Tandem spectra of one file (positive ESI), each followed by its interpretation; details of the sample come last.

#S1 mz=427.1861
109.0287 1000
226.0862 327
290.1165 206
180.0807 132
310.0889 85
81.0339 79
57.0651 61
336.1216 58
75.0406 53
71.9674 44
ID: Ion formula probably C23H27N2O6+. Estimated probability 0.74. Observed at 4.4 min.
Fragment ions: 290.1165 C16H18O5+•; 226.0862 C14H12NO2+; 180.0807 C13H10N+; 109.0287 C6H5O2+; 81.0339 C5H5O+

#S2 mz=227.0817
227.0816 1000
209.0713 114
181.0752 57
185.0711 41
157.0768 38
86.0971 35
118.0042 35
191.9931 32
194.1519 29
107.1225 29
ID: C13H11N2O2+; most likely C13H10N2O2 as [M+H]+. No structure assigned. Estimated probability 0.79. Observed at 4.0 min.
Fragment ions: 227.0816 C13H11N2O2+ (precursor); 209.0713 C13H9N2O+ (H2O lost); 185.0711 C11H9N2O+ (C2H2O lost); 157.0768 C10H9N2+ (C3H2O2 lost)

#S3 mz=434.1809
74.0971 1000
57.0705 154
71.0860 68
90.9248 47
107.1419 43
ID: Formula candidates: C22H28NO8+ (80% of fragment height). Under C22H28NO8+: peaks explained: 71.0860 C5H11+, 57.0705 C4H9+. Observed at 3.4 min.

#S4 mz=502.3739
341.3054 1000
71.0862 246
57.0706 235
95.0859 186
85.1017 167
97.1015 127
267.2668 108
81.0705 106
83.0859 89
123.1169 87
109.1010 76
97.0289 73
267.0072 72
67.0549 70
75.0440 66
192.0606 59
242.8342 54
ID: C27H52NO7+; most likely C27H48O7 as [M+NH4]+. No structure assigned. Estimated probability 0.74. Observed at 6.4 min.
Fragment ions: 341.3054 C21H41O3+ (C6H11NO4 lost); 123.1169 C9H15+; 109.1010 C8H13+; 97.1015 C7H13+; 97.0289 C5H5O2+; 95.0859 C7H11+; 85.1017 C6H13+; 83.0859 C6H11+; 81.0705 C6H9+; 75.0440 C3H7O2+; 71.0862 C5H11+; 67.0549 C5H7+; 57.0706 C4H9+

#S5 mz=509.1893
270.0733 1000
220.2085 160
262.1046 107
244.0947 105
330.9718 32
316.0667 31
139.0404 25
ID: Formula candidates: C25H30N2NaO8+ (71% of fragment height). Observed at 3.1 min.

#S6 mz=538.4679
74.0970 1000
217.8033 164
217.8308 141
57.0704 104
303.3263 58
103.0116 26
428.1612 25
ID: Fragments with one fitting formula: 74.0970 C4H12N+, 57.0704 C4H9+. Observed at 6.0 min.

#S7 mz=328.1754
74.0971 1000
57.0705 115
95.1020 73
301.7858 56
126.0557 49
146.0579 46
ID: Ion formula probably C16H26NO6+. Estimated probability 0.74. Observed at 1.2 min.
Structure candidates for C16H22O6 [M+NH4]+, most likely first: COc1cc(C(=O)OC(C)(C)C)ccc1CC(OC)C(=O)O (12%); other (88%)
Fragment ions: 126.0557 C6H8NO2+; 74.0971 C4H12N+; 57.0705 C4H9+

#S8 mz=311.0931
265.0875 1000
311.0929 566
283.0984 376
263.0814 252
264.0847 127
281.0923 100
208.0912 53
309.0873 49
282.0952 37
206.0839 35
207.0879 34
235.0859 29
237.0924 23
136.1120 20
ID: Ion formula probably C18H15O5+. Estimated probability 0.64. Observed at 3.5 min.
Fragment ions: 265.0875 C17H13O3+ (CH2O2 lost)

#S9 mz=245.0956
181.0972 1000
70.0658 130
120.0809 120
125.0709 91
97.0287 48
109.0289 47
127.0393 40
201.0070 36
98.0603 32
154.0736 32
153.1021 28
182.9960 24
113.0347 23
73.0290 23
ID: Tentatively Cyclo(L-Pro-OMet), C[S+]([O-])CCC1NC(=O)C2CCCN2C1=O or a related isomer (C10H16N2O3S, [M+H]+). Likely class: Carboxylic acids and derivatives. Estimated probability 0.53. Observed at 0.3 min.
Structure candidates for C10H16N2O3S [M+H]+, most likely first: Cyclo(L-Pro-OMet), C[S+]([O-])CCC1NC(=O)C2CCCN2C1=O (53%); other (47%)
Fragment ions: 181.0972 C9H13N2O2+ (CH4OS lost); 127.0393 C6H7O3+ (C4H10N2S lost); 125.0709 C6H9N2O+ (C4H8O2S lost); 120.0809 C8H10N+ (C2H7NO3S lost); 109.0289 C6H5O2+ (C4H12N2OS lost); 97.0287 C5H5O2+ (C5H12N2OS lost); 70.0658 C4H8N+ (C6H9NO3S lost)

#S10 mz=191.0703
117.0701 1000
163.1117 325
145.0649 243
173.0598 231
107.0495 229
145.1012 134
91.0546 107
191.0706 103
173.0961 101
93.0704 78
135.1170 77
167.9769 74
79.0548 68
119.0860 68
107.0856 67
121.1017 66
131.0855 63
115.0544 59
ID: Composition C11H11O3+; not identified further. A better scan would help confirm this. Estimated probability 0.98. Observed at 3.1 min.
Fragment ions: 191.0706 C11H11O3+ (precursor); 173.0598 C11H9O2+ (H2O lost); 145.0649 C10H9O+ (CH2O2 lost); 119.0860 C9H11+ (C2O3 lost); 117.0701 C9H9+ (C2H2O3 lost); 115.0544 C9H7+ (C2H4O3 lost); 107.0856 C8H11+ (C3O3 lost); 107.0495 C7H7O+ (C4H4O2 lost); 93.0704 C7H9+ (C4H2O3 lost); 91.0546 C7H7+ (C4H4O3 lost); 79.0548 C6H7+ (C5H4O3 lost)

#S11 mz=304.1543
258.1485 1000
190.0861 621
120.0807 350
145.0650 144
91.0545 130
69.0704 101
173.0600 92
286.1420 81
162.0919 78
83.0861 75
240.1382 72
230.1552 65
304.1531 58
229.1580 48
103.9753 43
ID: C17H22NO4+; most likely C17H21NO4 as [M+H]+. No structure assigned. Estimated probability 0.87. Observed at 4.8 min.
Structure candidates for C17H21NO4 [M+H]+, most likely first: 2-(3-benzyl-2,5-dioxopyrrolidin-1-yl)hexanoic acid, CCCCC(C(=O)O)N1C(=O)CC(Cc2ccccc2)C1=O (18%); CCCCC(C(=O)O)N1C(=O)C2C3C=CC(C4CC34)C2C1=O (7%); CCC(C)C(C(=O)O)N1C(=O)CC(Cc2ccccc2)C1=O (in silico) (5%); other (70%)
Fragment ions: 304.1531 C17H22NO4+ (precursor); 258.1485 C16H20NO2+ (CH2O2 lost); 240.1382 C16H18NO+ (CH2O2 + H2O lost); 230.1552 C15H20NO+ (C2H2O3 lost); 190.0861 C11H12NO2+ (C6H10O2 lost); 173.0600 C11H9O2+ (C6H13NO2 lost); 162.0919 C10H12NO+ (C7H10O3 lost); 145.0650 C10H9O+ (C7H13NO3 lost); 120.0807 C8H10N+ (C9H12O4 lost); 91.0545 C7H7+; 83.0861 C6H11+; 69.0704 C5H9+

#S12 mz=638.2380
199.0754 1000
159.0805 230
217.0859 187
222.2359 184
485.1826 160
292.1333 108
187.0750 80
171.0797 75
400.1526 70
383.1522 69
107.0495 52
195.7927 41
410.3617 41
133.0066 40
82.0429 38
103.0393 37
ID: Formula candidates: C29H40N3O11S+ (81% of fragment height). Fragments with one fitting formula: 107.0495 C7H7O+. Observed at 4.1 min.

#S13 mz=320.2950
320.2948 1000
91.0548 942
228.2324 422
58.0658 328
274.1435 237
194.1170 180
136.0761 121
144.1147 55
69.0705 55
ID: C21H38NO+; most likely C21H38NO as [M]+. No structure assigned. Likely class: Benzene and substituted derivatives. Estimated probability 0.92. Observed at 3.7 min.
Structure candidates for C21H38NO [M]+, most likely first: benzyl-(2-hydroxydodecyl)-dimethylazanium, CCCCCCCCCCC(O)C[N+](C)(C)Cc1ccccc1 (30%); benzyl-(11-hydroxydodecyl)-dimethylazanium, CC(O)CCCCCCCCCC[N+](C)(C)Cc1ccccc1 (11%); benzyl-(12-hydroxydodecyl)-dimethylazanium, C[N+](C)(CCCCCCCCCCCCO)Cc1ccccc1 (4%); benzyl-(7-hydroxydodecyl)-dimethylazanium, CCCCCC(O)CCCCCC[N+](C)(C)Cc1ccccc1 (4%); other (51%)
Fragment ions: 320.2948 C21H38NO+ (precursor); 228.2324 C14H30NO+ (C7H8 lost); 136.0761 C8H10NO+ (C13H28 lost); 91.0548 C7H7+; 69.0705 C5H9+; 58.0658 C3H8N+

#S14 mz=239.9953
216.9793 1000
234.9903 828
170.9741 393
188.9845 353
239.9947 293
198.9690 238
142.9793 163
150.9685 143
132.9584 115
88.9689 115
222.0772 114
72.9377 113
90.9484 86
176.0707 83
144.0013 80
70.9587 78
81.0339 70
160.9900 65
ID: Likely inorganic or metal-containing ion. Estimated probability 0.80. Observed at 0.4 min.

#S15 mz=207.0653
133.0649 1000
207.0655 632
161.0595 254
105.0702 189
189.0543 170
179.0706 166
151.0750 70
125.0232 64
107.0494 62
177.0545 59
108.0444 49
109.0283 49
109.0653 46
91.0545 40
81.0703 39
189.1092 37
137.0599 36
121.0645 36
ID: C11H11O4+; most likely C11H10O4 as [M+H]+. No structure assigned. Estimated probability 0.84. Observed at 2.6 min.
Fragment ions: 207.0655 C11H11O4+ (precursor); 189.0543 C11H9O3+ (H2O lost); 179.0706 C10H11O3+ (CO lost); 177.0545 C10H9O3+ (CH2O lost); 161.0595 C10H9O2+ (CH2O2 lost); 151.0750 C9H11O2+ (C2O2 lost); 133.0649 C9H9O+ (C2H2O3 lost); 125.0232 C6H5O3+ (C5H6O lost); 109.0653 C7H9O+ (C4H2O3 lost); 109.0283 C6H5O2+ (C5H6O2 lost); 107.0494 C7H7O+ (C4H4O3 lost); 105.0702 C8H9+ (C3H2O4 lost); 91.0545 C7H7+ (C4H4O4 lost)

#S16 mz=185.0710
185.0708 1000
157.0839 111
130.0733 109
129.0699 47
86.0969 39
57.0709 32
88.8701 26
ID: Fragments with one fitting formula: 129.0699 C10H9+. Observed at 3.2 min.

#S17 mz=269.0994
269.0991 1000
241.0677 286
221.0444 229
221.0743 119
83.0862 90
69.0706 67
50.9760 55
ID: Losses from the precursor: C2H4 to 241.0677. Fragments with one fitting formula: 83.0862 C6H11+. Observed at 6.1 min.

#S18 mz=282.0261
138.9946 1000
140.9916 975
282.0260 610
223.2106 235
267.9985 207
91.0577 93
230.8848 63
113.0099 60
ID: Ion formula probably C14H12Cl2NO+. What was isolated is the M+2 isotope of that ion. Observed at 5.5 min.

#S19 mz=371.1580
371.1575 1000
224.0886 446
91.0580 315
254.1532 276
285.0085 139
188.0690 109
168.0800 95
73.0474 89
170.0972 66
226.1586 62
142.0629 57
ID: C18H24N2NaO5+; most likely C18H24N2O5 as [M+Na]+. No structure assigned. Observed at 3.9 min.

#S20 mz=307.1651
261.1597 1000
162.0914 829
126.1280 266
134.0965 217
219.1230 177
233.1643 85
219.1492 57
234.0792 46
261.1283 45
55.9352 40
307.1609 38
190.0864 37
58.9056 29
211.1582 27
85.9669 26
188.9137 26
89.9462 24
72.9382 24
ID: C16H23N2O4+; most likely C16H22N2O4 as [M+H]+. No structure assigned. Likely class: Carboxylic acids and derivatives. Estimated probability 0.87. Observed at 4.1 min.
Fragment ions: 261.1597 C15H21N2O2+ (CH2O2 lost); 219.1492 C13H19N2O+ (C3H4O3 lost); 162.0914 C10H12NO+ (C6H11NO3 lost); 134.0965 C9H12N+ (C7H11NO4 lost); 126.1280 C8H16N+ (C8H7NO4 lost)

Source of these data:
Listed for the study as a whole: Botrytis cinerea, Bacillus subtilis
Mass spectrometer: Q Exactive HF
Method: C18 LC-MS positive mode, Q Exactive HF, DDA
Title: Botrytis-Bacillus - Interaction
Accession: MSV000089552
